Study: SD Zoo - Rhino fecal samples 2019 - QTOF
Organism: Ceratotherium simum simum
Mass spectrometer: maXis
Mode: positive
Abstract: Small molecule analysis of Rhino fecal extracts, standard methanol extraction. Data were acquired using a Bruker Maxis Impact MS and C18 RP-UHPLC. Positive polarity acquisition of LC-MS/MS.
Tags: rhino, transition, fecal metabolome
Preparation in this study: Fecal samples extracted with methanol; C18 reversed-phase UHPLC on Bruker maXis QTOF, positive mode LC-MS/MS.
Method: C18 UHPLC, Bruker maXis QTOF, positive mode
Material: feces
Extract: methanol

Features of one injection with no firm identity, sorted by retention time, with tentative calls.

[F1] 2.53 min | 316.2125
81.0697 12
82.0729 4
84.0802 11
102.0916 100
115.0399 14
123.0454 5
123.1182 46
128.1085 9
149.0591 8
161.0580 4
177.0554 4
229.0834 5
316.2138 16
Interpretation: Likely formula C16H29NO5 ([M+H]+, ion C16H30NO5+). A better scan would help confirm this.
Chance of each structure for C16H29NO5 [M+H]+: COC(=O)CCC(=O)OCCN1C(C)(C)CC(O)CC1(C)C (9%) | CC1(C)CC(OC(=O)CCCC(=O)O)CC(C)(C)N1CCO (in silico) (3%) | other (88%)
Fragment ions: 316.2138 = C16H30NO5+ precursor | 149.0591 = C9H9O2+ (C7H21NO3 lost) | 128.1085 = C7H14NO+ (C9H16O4 lost) | 123.1182 = C9H15+ (C7H15NO5 lost) | 115.0399 = C5H7O3+ | 102.0916 = C5H12NO+ | 84.0802 = C5H10N+ | 81.0697 = C6H9+

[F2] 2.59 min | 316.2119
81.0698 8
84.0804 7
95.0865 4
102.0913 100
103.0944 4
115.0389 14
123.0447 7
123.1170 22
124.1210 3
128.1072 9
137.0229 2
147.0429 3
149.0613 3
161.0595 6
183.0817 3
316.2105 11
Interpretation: Likely formula C16H29NO5 ([M+H]+, ion C16H30NO5+).
Chance of each structure for C16H29NO5 [M+H]+: COC(=O)CCC(=O)OCCN1C(C)(C)CC(O)CC1(C)C (11%) | CC1(C)CC(OC(=O)CCCC(=O)O)CC(C)(C)N1CCO (in silico) (3%) | COC(=O)CCC(=O)OC1CC(C)(C)N(CCO)C(C)(C)C1 (in silico) (3%) | other (83%)
Fragment ions: 316.2105 = C16H30NO5+ precursor | 161.0595 = C10H9O2+ (C6H21NO3 lost) | 128.1072 = C7H14NO+ (C9H16O4 lost) | 123.1170 = C9H15+ (C7H15NO5 lost) | 115.0389 = C5H7O3+ | 102.0913 = C5H12NO+ | 95.0865 = C7H11+ | 84.0804 = C5H10N+ | 81.0698 = C6H9+

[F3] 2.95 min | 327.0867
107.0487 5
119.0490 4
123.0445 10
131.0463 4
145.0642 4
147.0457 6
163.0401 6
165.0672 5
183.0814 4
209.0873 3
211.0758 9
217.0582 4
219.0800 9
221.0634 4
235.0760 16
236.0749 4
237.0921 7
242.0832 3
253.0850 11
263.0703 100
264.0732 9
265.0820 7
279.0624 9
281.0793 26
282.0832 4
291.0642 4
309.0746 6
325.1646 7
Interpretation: Likely formula C18H14O6 ([M+H]+, ion C18H15O6+).
Fragment ions: 309.0746 = C18H13O5+ (H2O lost) | 291.0642 = C18H11O4+ (2 H2O lost) | 281.0793 = C17H13O4+ (CH2O2 lost) | 263.0703 = C17H11O3+ (CH2O2 + H2O lost) | 253.0850 = C16H13O3+ (C2H2O3 lost) | 237.0921 = C16H13O2+ (C2H2O4 lost) | 235.0760 = C16H11O2+ (C2H4O4 lost) | 219.0800 = C16H11O+ (C2H4O5 lost) | 211.0758 = C14H11O2+ (C4H4O4 lost) | 163.0401 = C9H7O3+ (C9H8O3 lost) | 147.0457 = C9H7O2+ (C9H8O4 lost) | 119.0490 = C8H7O+ | 107.0487 = C7H7O+

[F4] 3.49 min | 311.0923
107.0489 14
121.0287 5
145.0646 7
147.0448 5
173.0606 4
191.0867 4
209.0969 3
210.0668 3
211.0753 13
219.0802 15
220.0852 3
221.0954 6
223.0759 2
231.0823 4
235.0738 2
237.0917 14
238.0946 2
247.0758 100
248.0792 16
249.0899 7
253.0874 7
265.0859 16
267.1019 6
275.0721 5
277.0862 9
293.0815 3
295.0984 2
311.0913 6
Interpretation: Likely formula C18H14O5 ([M+H]+, ion C18H15O5+).
Fragment ions: 311.0913 = C18H15O5+ precursor | 275.0721 = C18H11O3+ (2 H2O lost) | 267.1019 = C17H15O3+ (CO2 lost) | 265.0859 = C17H13O3+ (CH2O2 lost) | 253.0874 = C16H13O3+ (C2H2O2 lost) | 249.0899 = C17H13O2+ (CH2O3 lost) | 247.0758 = C17H11O2+ (CH2O2 + H2O lost) | 237.0917 = C16H13O2+ (C2H2O3 lost) | 231.0823 = C17H11O+ (CH4O4 lost) | 221.0954 = C16H13O+ (C2H2O4 lost) | 219.0802 = C16H11O+ (C2H4O4 lost) | 211.0753 = C14H11O2+ (C4H4O3 lost) | 147.0448 = C9H7O2+ (C9H8O3 lost) | 145.0646 = C10H9O+ (C8H6O4 lost) | 121.0287 = C7H5O2+ (C11H10O3 lost) | 107.0489 = C7H7O+

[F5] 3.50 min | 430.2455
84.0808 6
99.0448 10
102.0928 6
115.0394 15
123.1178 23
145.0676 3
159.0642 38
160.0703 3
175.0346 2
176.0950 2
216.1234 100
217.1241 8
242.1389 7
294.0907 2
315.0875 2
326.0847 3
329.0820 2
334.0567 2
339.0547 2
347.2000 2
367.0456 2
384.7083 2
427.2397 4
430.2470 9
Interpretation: Likely COC(=O)CCC(=O)OCCN1C(C)(C)CC(OC(=O)CCC(=O)OC)CC1(C)C (C21H35NO8, [M+H]+). Likely class: Carboxylic acids and derivatives.
Chance of each structure for C21H35NO8 [M+H]+: COC(=O)CCC(=O)OCCN1C(C)(C)CC(OC(=O)CCC(=O)OC)CC1(C)C (77%) | other (23%)
Fragment ions: 430.2470 = C21H36NO8+ precursor | 242.1389 = C12H20NO4+ (C9H16O4 lost) | 216.1234 = C10H18NO4+ | 159.0642 = C7H11O4+ from *CCOC(=O)CCC(=O)OC | 123.1178 = C9H15+ | 115.0394 = C5H7O3+ from *C(=O)CCC(=O)OC | 102.0928 = C5H12NO+ | 99.0448 = C5H7O2+ | 84.0808 = C5H10N+ tetrahydropyridinium (piperidine type)

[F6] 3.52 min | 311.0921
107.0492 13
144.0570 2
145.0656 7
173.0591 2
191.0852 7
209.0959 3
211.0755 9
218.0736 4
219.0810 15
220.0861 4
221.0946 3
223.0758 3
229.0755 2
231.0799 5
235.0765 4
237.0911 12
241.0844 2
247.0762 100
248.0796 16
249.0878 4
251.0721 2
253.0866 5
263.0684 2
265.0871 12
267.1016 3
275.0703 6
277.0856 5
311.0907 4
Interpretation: Likely formula C18H14O5 ([M+H]+, ion C18H15O5+).
Fragment ions: 311.0907 = C18H15O5+ precursor | 275.0703 = C18H11O3+ (2 H2O lost) | 265.0871 = C17H13O3+ (CH2O2 lost) | 253.0866 = C16H13O3+ (C2H2O2 lost) | 247.0762 = C17H11O2+ (CH2O2 + H2O lost) | 237.0911 = C16H13O2+ (C2H2O3 lost) | 235.0765 = C16H11O2+ (C2H4O3 lost) | 231.0799 = C17H11O+ (CH4O4 lost) | 219.0810 = C16H11O+ (C2H4O4 lost) | 211.0755 = C14H11O2+ (C4H4O3 lost) | 191.0852 = C15H11+ (C3H4O5 lost) | 145.0656 = C10H9O+ (C8H6O4 lost) | 107.0492 = C7H7O+

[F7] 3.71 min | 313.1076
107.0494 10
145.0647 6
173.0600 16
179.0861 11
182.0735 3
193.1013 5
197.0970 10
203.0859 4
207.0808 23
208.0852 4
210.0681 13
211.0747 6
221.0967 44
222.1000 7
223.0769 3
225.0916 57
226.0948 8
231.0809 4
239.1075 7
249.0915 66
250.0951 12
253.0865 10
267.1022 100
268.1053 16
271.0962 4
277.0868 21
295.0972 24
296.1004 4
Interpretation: Likely formula C18H16O5 ([M+H]+, ion C18H17O5+).
Fragment ions: 295.0972 = C18H15O4+ (H2O lost) | 277.0868 = C18H13O3+ (2 H2O lost) | 271.0962 = C16H15O4+ (C2H2O lost) | 267.1022 = C17H15O3+ (CH2O2 lost) | 253.0865 = C16H13O3+ (C2H4O2 lost) | 249.0915 = C17H13O2+ (CH2O2 + H2O lost) | 239.1075 = C16H15O2+ (C2H2O3 lost) | 225.0916 = C15H13O2+ (C3H4O3 lost) | 221.0967 = C16H13O+ (C2H4O4 lost) | 211.0747 = C14H11O2+ (C4H6O3 lost) | 207.0808 = C15H11O+ (C3H6O4 lost) | 203.0859 = C16H11+ (C2H6O5 lost) | 197.0970 = C14H13O+ (C4H4O4 lost) | 193.1013 = C15H13+ (C3H4O5 lost) | 179.0861 = C14H11+ (C4H6O5 lost) | 173.0600 = C11H9O2+ (C7H8O3 lost) | 145.0647 = C10H9O+ (C8H8O4 lost) | 107.0494 = C7H7O+

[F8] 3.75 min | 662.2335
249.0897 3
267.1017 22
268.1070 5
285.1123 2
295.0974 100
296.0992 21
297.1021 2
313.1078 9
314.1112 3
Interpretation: Formula candidates: C28H40NO17+ (score 0.10, explains 100%).

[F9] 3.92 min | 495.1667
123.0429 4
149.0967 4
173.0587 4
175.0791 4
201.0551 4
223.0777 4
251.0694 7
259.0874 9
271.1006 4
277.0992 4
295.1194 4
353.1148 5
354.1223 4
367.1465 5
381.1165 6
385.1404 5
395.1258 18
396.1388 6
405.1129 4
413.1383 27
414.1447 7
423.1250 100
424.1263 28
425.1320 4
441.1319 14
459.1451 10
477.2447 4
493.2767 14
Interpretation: Tentative composition C27H27O9+.
Fragment ions: 459.1451 = C27H23O7+ (2 H2O lost) | 441.1319 = C27H21O6+ (3 H2O lost) | 423.1250 = C27H19O5+ (H8O4 lost) | 413.1383 = C26H21O5+ (CH6O4 lost) | 395.1258 = C26H19O4+ (CH8O5 lost) | 385.1404 = C25H21O4+ (C2H6O5 lost) | 353.1148 = C24H17O3+ (C3H10O6 lost) | 295.1194 = C15H19O6+ | 251.0694 = C16H11O3+ | 201.0551 = C12H9O3+

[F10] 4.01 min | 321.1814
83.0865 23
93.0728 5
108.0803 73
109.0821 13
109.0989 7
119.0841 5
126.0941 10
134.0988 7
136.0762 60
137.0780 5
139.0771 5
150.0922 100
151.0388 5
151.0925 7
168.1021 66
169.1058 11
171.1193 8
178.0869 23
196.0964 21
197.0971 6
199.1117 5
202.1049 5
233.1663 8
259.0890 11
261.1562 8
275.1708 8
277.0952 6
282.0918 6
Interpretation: Likely formula C17H24N2O4 ([M+H]+, ion C17H25N2O4+).
Fragment ions: 233.1663 = C14H21N2O+ (C3H4O3 lost) | 199.1117 = C14H15O+ (C3H10N2O3 lost) | 196.0964 = C10H14NO3+ (C7H11NO lost) | 178.0869 = C10H12NO2+ (C7H13NO2 lost) | 171.1193 = C13H15+ (C4H10N2O4 lost) | 168.1021 = C9H14NO2+ (C8H11NO2 lost) | 151.0388 = C8H7O3+ (C9H18N2O lost) | 150.0922 = C9H12NO+ (C8H13NO3 lost) | 139.0771 = C8H11O2+ (C9H14N2O2 lost) | 136.0762 = C8H10NO+ (C9H15NO3 lost) | 119.0841 = C9H11+ | 108.0803 = C7H10N+ | 83.0865 = C6H11+

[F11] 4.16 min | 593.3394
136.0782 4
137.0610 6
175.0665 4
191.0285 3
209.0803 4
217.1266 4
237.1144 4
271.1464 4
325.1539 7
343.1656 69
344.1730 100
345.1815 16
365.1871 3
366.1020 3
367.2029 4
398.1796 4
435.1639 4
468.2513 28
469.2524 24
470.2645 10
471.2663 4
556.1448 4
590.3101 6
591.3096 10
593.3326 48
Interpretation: Likely formula C33H44N4O6 ([M+H]+, ion C33H45N4O6+).
Chance of each structure for C33H44N4O6 [M+H]+: CCC1=C(C)C(Cc2[nH]c(C=C3N=C(CC4NC(=O)C(C)C4CC)C(C)=C3CCC(=O)O)c(CCC(=O)O)c2C)NC1=O (in silico) (16%) | other (84%)
Fragment ions: 593.3326 = C33H45N4O6+ precursor | 470.2645 = C26H36N3O5+ (C7H9NO lost) | 469.2524 = C30H33N2O3+ (C3H12N2O3 lost) | 137.0610 = C8H9O2+

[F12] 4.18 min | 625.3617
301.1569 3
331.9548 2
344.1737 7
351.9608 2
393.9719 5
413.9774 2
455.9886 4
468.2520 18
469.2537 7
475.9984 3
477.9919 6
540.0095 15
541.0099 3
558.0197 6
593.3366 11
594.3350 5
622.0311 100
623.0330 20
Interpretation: Ion formula C34H49N4O7+; adduct and structure open. A better scan would help confirm this. Some main peaks are unassigned, so the spectrum may be mixed.

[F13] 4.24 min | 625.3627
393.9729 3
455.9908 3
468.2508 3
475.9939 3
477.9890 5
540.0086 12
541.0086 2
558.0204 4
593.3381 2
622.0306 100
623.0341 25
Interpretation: Tentative composition C34H49N4O7+. A better scan would help confirm this. Some main peaks are unassigned, so the spectrum may be mixed.

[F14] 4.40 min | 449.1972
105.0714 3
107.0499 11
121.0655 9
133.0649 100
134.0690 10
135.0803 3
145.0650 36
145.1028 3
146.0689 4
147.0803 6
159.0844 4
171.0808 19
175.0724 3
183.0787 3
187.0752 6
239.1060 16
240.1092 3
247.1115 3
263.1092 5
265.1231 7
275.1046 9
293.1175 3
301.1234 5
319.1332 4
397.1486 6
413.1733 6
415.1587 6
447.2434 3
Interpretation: Likely formula C27H28O6 ([M+H]+, ion C27H29O6+).
Fragment ions: 415.1587 = C26H23O5+ (CH6O lost) | 413.1733 = C27H25O4+ (2 H2O lost) | 397.1486 = C26H21O4+ (CH8O2 lost) | 319.1332 = C21H19O3+ (C6H10O3 lost) | 301.1234 = C21H17O2+ (C6H12O4 lost) | 275.1046 = C19H15O2+ (C8H14O4 lost) | 265.1231 = C18H17O2+ (C9H12O4 lost) | 263.1092 = C18H15O2+ (C9H14O4 lost) | 239.1060 = C16H15O2+ | 187.0752 = C12H11O2+ | 171.0808 = C12H11O+ | 147.0803 = C10H11O+ | 145.0650 = C10H9O+ | 133.0649 = C9H9O+ | 121.0655 = C8H9O+ | 107.0499 = C7H7O+

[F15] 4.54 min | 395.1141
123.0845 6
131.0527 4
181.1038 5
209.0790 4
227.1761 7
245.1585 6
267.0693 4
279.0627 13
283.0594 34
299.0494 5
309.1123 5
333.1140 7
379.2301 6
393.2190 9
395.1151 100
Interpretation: Tentative composition C22H19O7+. A better scan would help confirm this.
Fragment ions: 395.1151 = C22H19O7+ precursor | 333.1140 = C21H17O4+ (CH2O3 lost) | 309.1123 = C19H17O4+ (C3H2O3 lost) | 283.0594 = C16H11O5+ (C6H8O2 lost) | 279.0627 = C17H11O4+ (C5H8O3 lost) | 209.0790 = C11H13O4+ (C11H6O3 lost) | 181.1038 = C14H13+

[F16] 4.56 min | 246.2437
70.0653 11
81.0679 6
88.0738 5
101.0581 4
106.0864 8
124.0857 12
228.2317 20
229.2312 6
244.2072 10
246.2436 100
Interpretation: Ion formula C14H32NO2+; adduct and structure open. A better scan would help confirm this.
Chance of each structure: Myristic acid, CCCCCCCCCCCCCC(=O)O as [M+NH4]+ (30%) | 2-[decyl(2-hydroxyethyl)amino]ethanol, CCCCCCCCCCN(CCO)CCO as [M+H]+ (18%) | other (52%)
Fragment ions: 246.2436 = C14H32NO2+ precursor | 228.2317 = C14H30NO+ (H2O lost) | 106.0864 = C4H12NO2+ (C10H20 lost) | 101.0581 = C5H9O2+ (C9H23N lost) | 70.0653 = C4H8N+ (C10H24O2 lost)

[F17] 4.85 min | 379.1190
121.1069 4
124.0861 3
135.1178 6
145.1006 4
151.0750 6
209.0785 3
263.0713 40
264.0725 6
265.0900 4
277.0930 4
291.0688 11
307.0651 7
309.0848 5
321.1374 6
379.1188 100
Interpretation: Likely formula C22H18O6 ([M+H]+, ion C22H19O6+). A better scan would help confirm this.
Chance of each structure for C22H18O6 [M+H]+: Glabratephrinol, CC1(C)OC(=O)C2(COc3ccc4c(=O)cc(-c5ccccc5)oc4c32)C1O (11%) | other (89%)
Fragment ions: 379.1188 = C22H19O6+ precursor | 291.0688 = C18H11O4+ (C4H8O2 lost) | 263.0713 = C17H11O3+ (C5H8O3 lost) | 151.0750 = C9H11O2+ | 145.1006 = C11H13+

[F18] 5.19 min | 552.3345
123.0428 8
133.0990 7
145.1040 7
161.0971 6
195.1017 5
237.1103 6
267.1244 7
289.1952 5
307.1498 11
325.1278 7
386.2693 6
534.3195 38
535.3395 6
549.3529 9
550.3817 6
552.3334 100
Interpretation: Tentative composition C33H46NO6+. A better scan would help confirm this.
Fragment ions: 552.3334 = C33H46NO6+ precursor | 534.3195 = C33H44NO5+ (H2O lost) | 386.2693 = C24H36NO3+ (C9H10O3 lost) | 289.1952 = C22H25+ | 267.1244 = C14H19O5+ | 237.1103 = C13H17O4+ | 195.1017 = C11H15O3+ | 161.0971 = C11H13O+

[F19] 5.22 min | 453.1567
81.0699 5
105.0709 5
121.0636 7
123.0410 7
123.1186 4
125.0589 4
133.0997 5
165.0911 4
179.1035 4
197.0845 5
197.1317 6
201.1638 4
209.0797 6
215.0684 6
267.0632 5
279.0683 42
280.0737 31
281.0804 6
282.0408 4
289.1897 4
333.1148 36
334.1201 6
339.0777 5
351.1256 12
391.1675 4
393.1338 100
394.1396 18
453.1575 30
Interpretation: Likely formula C25H24O8 ([M+H]+, ion C25H25O8+).
Fragment ions: 453.1575 = C25H25O8+ precursor | 393.1338 = C23H21O6+ (C2H4O2 lost) | 351.1256 = C21H19O5+ (C4H6O3 lost) | 333.1148 = C21H17O4+ (C4H8O4 lost) | 281.0804 = C17H13O4+ (C8H12O4 lost) | 279.0683 = C17H11O4+ (C8H14O4 lost) | 267.0632 = C16H11O4+ (C9H14O4 lost) | 215.0684 = C13H11O3+ | 209.0797 = C11H13O4+ | 197.1317 = C15H17+ | 133.0997 = C10H13+ | 121.0636 = C8H9O+ | 105.0709 = C8H9+ | 81.0699 = C6H9+
